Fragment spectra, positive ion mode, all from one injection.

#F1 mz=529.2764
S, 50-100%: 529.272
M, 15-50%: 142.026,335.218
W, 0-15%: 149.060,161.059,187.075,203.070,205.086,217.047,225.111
Candidate ion formulas, none certain: C28H42NaO8+, score 0.20. tR 327 s.

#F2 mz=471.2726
S, 50-100%: 135.044 [C8H7O2+],175.148 [C13H19+],316.669,471.273 [C28H39O6+ (precursor)]
M, 15-50%: 71.085 [C5H11+],81.070 [C6H9+],95.085 [C7H11+],107.085 [C8H11+],411.249,453.263 [C28H37O5+]
Best ion formula, uncertain: C28H39O6+. tR 328 s.

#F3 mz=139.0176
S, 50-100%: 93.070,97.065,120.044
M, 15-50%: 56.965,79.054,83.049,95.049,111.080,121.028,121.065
Probably not a sample metabolite as such: calcium adduct ion, CaC4H7N2O+. This scan alone may not settle the call. tR 329 s.

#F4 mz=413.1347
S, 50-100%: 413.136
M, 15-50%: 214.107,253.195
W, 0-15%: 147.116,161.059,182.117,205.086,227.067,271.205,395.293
Low-mass fragments fit 147.116 C11H15+. tR 329 s.

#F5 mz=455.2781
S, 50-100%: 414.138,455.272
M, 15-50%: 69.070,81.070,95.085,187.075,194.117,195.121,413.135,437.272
Low-mass fragments fit 95.085 C7H11+, 81.070 C6H9+, 69.070 C5H9+. tR 330 s.

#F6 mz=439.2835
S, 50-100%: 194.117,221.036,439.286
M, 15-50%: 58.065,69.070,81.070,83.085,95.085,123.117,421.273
Losses from the precursor: H2O to 421.273. Low-mass fragments fit 123.117 C9H15+, 95.085 C7H11+, 83.085 C6H11+, 81.070 C6H9+, 69.070 C5H9+, 58.065 C3H8N+. tR 331 s.

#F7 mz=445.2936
S, 50-100%: 253.195 [C19H25+],271.059,271.205 [C19H27O+],285.184 [C19H25O2+],427.116
M, 15-50%: 133.101 [C10H13+],409.106,409.271,427.281,445.293 [C27H41O5+ (precursor)]
Best ion formula, uncertain: C27H41O5+. Class: Steroids and steroid derivatives. tR 331 s.

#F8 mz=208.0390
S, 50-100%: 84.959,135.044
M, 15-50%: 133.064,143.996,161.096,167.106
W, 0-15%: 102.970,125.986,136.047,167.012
Probably not a sample metabolite as such: calcium adduct ion, CaC7H10N3O2+. This scan alone may not settle the call. tR 333 s.

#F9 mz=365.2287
S, 50-100%: 235.130 [C12H20NaO3+],365.229 [C19H34NaO5+ (precursor)]
W, 0-15%: 153.088 [C7H14NaO2+],236.133,325.140
Best ion formula, uncertain: C19H34NaO5+. This ion alone may not settle the call. tR 333 s.

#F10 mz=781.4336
S, 50-100%: 85.028 [C4H5O2+]
M, 15-50%: 71.049 [C4H7O+],129.054 [C6H9O3+],157.101 [C12H13+],253.194 [C19H25+],703.402 [C39H59O11+]
W, 0-15%: 95.049 [C6H7O+],111.080 [C7H11O+],147.065 [C6H11O4+],271.205 [C19H27O+]
Ion C41H65O14+, likely [M+H]+ of C41H64O14; structure open. Class: Steroids and steroid derivatives. tR 334 s.

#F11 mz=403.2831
S, 50-100%: 81.070 [C6H9+],93.070 [C7H9+],95.085 [C7H11+],107.085 [C8H11+],109.101 [C8H13+],121.101 [C9H13+],385.273 [C25H37O3+]
M, 15-50%: 135.117 [C10H15+],147.117 [C11H15+],367.262 [C25H35O2+]
Tentatively terpestacin, CC1=CCC2(C)C(=O)C(O)=C(C(C)CO)C2CC=C(C)C(O)CCC(C)=CCC1 (C25H38O4, [M+H]+). tR 334 s.
Ranked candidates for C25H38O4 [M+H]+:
- 51% terpestacin, CC1=CCC2(C)C(=O)C(O)=C(C(C)CO)C2CC=C(C)C(O)CCC(C)=CCC1
- 49% none of these

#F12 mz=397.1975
S, 50-100%: 397.197 [C22H30NaO5+ (precursor)]
M, 15-50%: 177.052 [C8H10NaO3+],243.135 [C14H20NaO2+]
W, 0-15%: 81.070 [C6H9+],107.085 [C8H11+],124.039,147.117 [C11H15+],253.194 [C19H25+],254.198,351.184
Ion C22H30NaO5+, likely [M+Na]+ of C22H30O5; structure open. tR 336 s.

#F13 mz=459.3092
S, 50-100%: 137.132 [C10H17+]
M, 15-50%: 71.085 [C5H11+],81.070 [C6H9+],95.085 [C7H11+],107.085 [C8H11+],119.085 [C9H11+],121.101 [C9H13+],181.158 [C12H21O+],275.055,423.291
Best ion formula, uncertain: C28H43O5+. tR 337 s.

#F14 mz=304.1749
S, 50-100%: 113.059 [C6H9O2+]
W, 0-15%: 122.081,256.263
[M+NH4]+ of C14H22O6; a weak lead is C=C(C)C(=O)OCCOCCOCCOC(=O)C(=C)C or something close to it. Class: Carboxylic acids and derivatives. tR 338 s.
Ranked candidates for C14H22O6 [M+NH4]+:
- 42% C=C(C)C(=O)OCCOCCOCCOC(=O)C(=C)C
- 58% none of these

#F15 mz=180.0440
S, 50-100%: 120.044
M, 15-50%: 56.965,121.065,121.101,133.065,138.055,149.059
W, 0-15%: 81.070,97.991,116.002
No confident match or formula. tR 339 s.

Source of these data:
Organism or sample type: Alternaria
Mass spectrometer: Q Exactive
Material: fungal culture extract
Extract: ethyl acetate
Method: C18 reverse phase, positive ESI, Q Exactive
Time: 3 weeks
Title: Chemical and Genetic Fungal Diversity
